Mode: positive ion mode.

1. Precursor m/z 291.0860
strong (>30%): 123.0436 [C7H7O2+] 139.0388 [C7H7O3+] 291.0868 [precursor]
medium (5-30%): 85.0283 [C4H5O2+] 87.0938 89.0585 123.0792 147.0436 [C9H7O2+] 165.0551 [C9H9O3+] 182.0555 183.0835 195.0412 195.9974 207.0638 [C11H11O4+ (C4H4O2 lost)] 217.0786 249.0863 266.9969 273.0677
Best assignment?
Tentatively epicatechin, Oc1cc(O)c2c(c1)OC(c1ccc(O)c(O)c1)C(O)C2 or a related isomer (C15H14O6, [M+H]+). Likely class: Flavonoids. Confidence 0.52. Elutes at 2.7 min.
Ranked candidates for C15H14O6 [M+H]+: epicatechin, Oc1cc(O)c2c(c1)OC(c1ccc(O)c(O)c1)C(O)C2: 32%; Robinetinidol, Oc1ccc2c(c1)OC(c1cc(O)c(O)c(O)c1)C(O)C2: 5%; none of these: 63%

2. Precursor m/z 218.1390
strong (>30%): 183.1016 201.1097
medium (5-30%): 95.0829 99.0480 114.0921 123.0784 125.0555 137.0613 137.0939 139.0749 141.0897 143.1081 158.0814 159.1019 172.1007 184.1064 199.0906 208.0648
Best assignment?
The ion is C10H20NO4+. Much of the strong signal is not assigned to this ion. Elutes at 2.7 min.

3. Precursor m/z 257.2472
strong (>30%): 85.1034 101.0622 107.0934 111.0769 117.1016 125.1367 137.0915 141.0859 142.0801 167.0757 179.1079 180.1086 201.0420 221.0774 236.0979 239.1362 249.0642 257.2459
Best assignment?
Ion formula probably C16H33O2+. Much of the strong signal is not assigned to this ion. Elutes at 2.8 min.

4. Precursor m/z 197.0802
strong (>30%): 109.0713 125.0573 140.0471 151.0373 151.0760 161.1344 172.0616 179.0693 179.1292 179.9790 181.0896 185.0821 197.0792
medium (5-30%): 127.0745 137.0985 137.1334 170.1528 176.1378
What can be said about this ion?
Ion formula probably C10H13O4+. Much of the strong signal is not assigned to this ion. Elutes at 2.8 min.

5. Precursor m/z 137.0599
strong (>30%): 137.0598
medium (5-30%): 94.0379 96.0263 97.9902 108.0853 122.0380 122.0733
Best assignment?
Ion formula probably C8H9O2+. Elutes at 2.9 min.

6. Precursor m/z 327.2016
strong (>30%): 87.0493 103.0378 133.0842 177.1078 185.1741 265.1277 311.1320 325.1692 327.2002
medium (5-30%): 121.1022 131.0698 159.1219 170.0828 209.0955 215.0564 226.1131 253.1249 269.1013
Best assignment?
Ion formula probably C14H31O8+. Much of the strong signal is not assigned to this ion. Elutes at 2.9 min.

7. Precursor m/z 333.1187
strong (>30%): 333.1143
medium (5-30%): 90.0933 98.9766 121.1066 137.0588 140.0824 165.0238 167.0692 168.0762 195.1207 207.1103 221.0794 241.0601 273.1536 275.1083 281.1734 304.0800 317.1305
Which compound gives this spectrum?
Low-mass fragments fit 168.0762 C7H10N3O2+. Elutes at 2.9 min.

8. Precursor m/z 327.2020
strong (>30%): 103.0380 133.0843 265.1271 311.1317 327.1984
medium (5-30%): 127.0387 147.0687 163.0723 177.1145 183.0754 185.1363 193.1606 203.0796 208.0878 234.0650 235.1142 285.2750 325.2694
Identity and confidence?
Low-mass fragments fit 103.0380 C4H7O3+. Elutes at 2.9 min.

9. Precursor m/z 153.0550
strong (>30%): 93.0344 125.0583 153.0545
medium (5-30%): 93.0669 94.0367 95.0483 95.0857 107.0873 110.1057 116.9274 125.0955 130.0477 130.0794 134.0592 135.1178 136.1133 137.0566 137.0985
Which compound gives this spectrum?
Likely formula C8H8O3 ([M+H]+, ion C8H9O3+). Much of the strong signal is not assigned to this ion. Elutes at 2.9 min.

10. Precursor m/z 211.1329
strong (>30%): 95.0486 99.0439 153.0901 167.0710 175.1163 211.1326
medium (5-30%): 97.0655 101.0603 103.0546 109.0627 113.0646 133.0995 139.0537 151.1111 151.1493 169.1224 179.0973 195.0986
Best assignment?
The ion is C12H19O3+. Elutes at 3.0 min.

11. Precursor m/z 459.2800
strong (>30%): 89.0603 [C4H9O2+ (piece *CCOCCO)] 133.0852 [C6H13O3+ (piece *CCOCCOCCO)] 177.1132 [C8H17O4+ (piece *CCOCCOCCOCCO)] 459.2802 [precursor]
medium (5-30%): 103.0383 [C4H7O3+] 133.0522 172.0983 178.1145 215.1390 221.1387 [C10H21O5+ (piece *CCOCCOCCOCCOCCO)] 247.1299 265.1534 265.1612 309.1898 [C14H29O7+ (piece *CCOCCOCCOCCOCCOCCOCCO)] 397.2048 [C17H33O10+ (C3H10O lost)] 415.2549 [C18H39O10+ (C2H4O lost)] 443.2054 445.2685
Annotation?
Likely decaethylene glycol, OCCOCCOCCOCCOCCOCCOCCOCCOCCOCCO (C20H42O11, [M+H]+). Likely class: Organooxygen compounds. Confidence 0.83. Elutes at 3.1 min.
Ranked candidates for C20H42O11 [M+H]+: decaethylene glycol, OCCOCCOCCOCCOCCOCCOCCOCCOCCOCCO: 83%; none of these: 17%

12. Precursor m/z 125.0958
strong (>30%): 107.0848 [C8H11+ (H2O lost)] 125.0961 [precursor]
medium (5-30%): 81.0699 [C6H9+ (C2H4O lost)] 83.0473 83.0817 91.0545 [C7H7+ (CH6O lost)] 97.1016 [C7H13+ (CO lost)] 98.0985 108.0889
Best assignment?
Likely formula C8H12O ([M+H]+, ion C8H13O+). This scan alone may not settle the call. Confidence 0.78. Elutes at 3.2 min.
Ranked candidates for C8H12O [M+H]+: 3,6-dimethylcyclohex-3-en-1-one, CC1=CCC(C)C(=O)C1: 15%; 6-Methyl-3,5-heptadien-2-one, CC(=O)C=CC=C(C)C: 14%; 4,6-dimethylcyclohex-3-en-1-one, CC1=CCC(=O)C(C)C1: 4%; 3,5,5-trimethyl-2-cyclopenten-1-one, CC1=CC(=O)C(C)(C)C1: 3%; none of these: 64%

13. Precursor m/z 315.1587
strong (>30%): 211.0754 [C14H11O2+] 279.1381 [C19H19O2+ (2 H2O lost)]
medium (5-30%): 107.0501 [C7H7O+] 131.0483 [C9H7O+] 132.0572 133.0649 [C9H9O+] 173.0905 199.0750 [C13H11O2+] 212.0799 213.1074 225.0892 226.0950 237.0921 [C16H13O2+ (C3H10O2 lost)] 238.1007 241.0860 [C15H13O3+ (C4H10O lost)] 280.1403 281.1431 297.1494 [C19H21O3+ (H2O lost)]
Best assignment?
Tentatively Oc1ccc2cc1Oc1ccc(cc1)CCC(O)CC(O)CC2 or a related isomer (C19H22O4, [M+H]+). Confidence 0.51. Elutes at 3.3 min.
Ranked candidates for C19H22O4 [M+H]+: Oc1ccc2cc1Oc1ccc(cc1)CCC(O)CC(O)CC2: 16%; Oc1ccc2cc1Oc1ccc(cc1)CCCCC(O)C(O)C2 (in silico): 4%; Oc1ccc2cc1Oc1ccc(cc1)C(O)CCCC(O)CC2: 4%; Oc1ccc2cc1Oc1ccc(cc1)C(O)CC(O)CCCC2: 3%; none of these: 73%

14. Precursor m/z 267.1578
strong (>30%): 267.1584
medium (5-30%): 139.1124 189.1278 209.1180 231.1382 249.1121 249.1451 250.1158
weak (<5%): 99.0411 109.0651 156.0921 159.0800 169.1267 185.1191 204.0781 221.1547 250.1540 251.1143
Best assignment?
Ion formula probably C15H23O4+. Elutes at 3.3 min.

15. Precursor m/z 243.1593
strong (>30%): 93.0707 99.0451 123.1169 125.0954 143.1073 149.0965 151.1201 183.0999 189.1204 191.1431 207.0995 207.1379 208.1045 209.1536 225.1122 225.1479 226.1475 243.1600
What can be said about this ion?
Ion formula probably C13H23O4+. Much of the strong signal is not assigned to this ion. Elutes at 3.4 min.

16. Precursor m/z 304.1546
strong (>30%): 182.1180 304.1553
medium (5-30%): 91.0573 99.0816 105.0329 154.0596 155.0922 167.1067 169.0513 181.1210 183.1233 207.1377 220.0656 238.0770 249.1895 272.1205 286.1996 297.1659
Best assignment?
Likely formula C17H21NO4 ([M+H]+, ion C17H22NO4+). Elutes at 3.4 min.

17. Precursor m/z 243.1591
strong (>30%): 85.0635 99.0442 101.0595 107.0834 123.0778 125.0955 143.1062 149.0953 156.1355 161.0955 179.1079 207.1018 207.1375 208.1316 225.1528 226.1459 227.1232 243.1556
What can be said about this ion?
Mass differences fit 2 H2O to 207.1375. Elutes at 3.4 min.

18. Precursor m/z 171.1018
strong (>30%): 97.1011 [C7H13+ (C2H2O3 lost)] 125.0952 [C8H13O+ (CH2O2 lost)] 135.0826 171.1004 [precursor]
medium (5-30%): 83.0839 85.0291 [C4H5O2+ (C5H10O lost)] 87.0456 93.0696 [C7H9+ (C2H6O3 lost)] 95.0857 [C7H11+ (C2H4O3 lost)] 98.1056 101.0943 107.0845 [C8H11+ (CH2O2 + H2O lost)] 110.0536 111.0821 143.1181 153.1283 155.1027 159.0693
Identity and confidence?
The ion is C9H15O3+. This scan alone may not settle the call. Confidence 0.98. Elutes at 3.5 min.

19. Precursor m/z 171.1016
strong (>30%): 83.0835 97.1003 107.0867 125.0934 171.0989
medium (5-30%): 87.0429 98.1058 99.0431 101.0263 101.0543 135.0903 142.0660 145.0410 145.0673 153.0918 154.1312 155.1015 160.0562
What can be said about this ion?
The ion is C9H15O3+. Elutes at 3.5 min.

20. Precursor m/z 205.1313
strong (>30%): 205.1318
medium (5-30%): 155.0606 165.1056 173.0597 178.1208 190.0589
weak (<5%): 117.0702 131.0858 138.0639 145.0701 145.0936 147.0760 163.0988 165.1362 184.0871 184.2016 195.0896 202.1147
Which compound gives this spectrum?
Ion formula probably C10H18N2NaO+. This ion alone may not settle the call. Elutes at 3.5 min.

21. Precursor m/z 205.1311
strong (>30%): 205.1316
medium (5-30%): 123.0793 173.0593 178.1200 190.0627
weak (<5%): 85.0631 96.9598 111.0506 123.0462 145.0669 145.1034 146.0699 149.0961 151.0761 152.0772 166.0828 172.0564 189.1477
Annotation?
Ion formula probably C10H18N2NaO+. This ion alone may not settle the call. Elutes at 3.6 min.

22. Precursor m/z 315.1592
strong (>30%): 107.0490 [C7H7O+] 133.0645 [C9H9O+]
medium (5-30%): 105.0705 [C8H9+] 108.0517 134.0654 149.0606 [C9H9O2+] 177.0924 191.1068 [C12H15O2+] 223.0751 279.1381 [C19H19O2+ (2 H2O lost)] 281.1850 283.1035 297.1475 [C19H21O3+ (H2O lost)] 298.1565 299.1497 313.1731
weak (<5%): 95.0886 173.0991
Best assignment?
Tentatively Platyphyllonol, O=C(CCc1ccc(O)cc1)CC(O)CCc1ccc(O)cc1 or a related isomer (C19H22O4, [M+H]+). Likely class: Diarylheptanoids. Confidence 0.66. Elutes at 3.7 min.
Ranked candidates for C19H22O4 [M+H]+: Platyphyllonol, O=C(CCc1ccc(O)cc1)CC(O)CCc1ccc(O)cc1: 35%; none of these: 65%

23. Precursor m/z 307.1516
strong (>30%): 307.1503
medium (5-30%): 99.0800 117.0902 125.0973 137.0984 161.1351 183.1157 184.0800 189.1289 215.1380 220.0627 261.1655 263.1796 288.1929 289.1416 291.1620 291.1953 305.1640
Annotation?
Ion formula probably C15H24NaO5+. Elutes at 3.7 min.

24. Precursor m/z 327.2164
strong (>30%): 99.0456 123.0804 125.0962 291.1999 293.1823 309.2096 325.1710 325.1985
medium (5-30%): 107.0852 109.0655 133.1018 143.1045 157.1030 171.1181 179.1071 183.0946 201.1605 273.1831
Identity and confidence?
Ion formula probably C18H31O5+. Elutes at 3.7 min.

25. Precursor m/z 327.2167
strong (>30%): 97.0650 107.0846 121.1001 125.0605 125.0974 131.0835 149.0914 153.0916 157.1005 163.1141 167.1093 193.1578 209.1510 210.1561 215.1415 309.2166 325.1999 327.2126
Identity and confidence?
Ion formula probably C18H31O5+. Elutes at 3.7 min.

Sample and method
Sample origin: Homo sapiens
Acquired on: maXis
This injection: material: house floor surface swab
Dataset: Amazon urbanization skin and environmental samples
Accession: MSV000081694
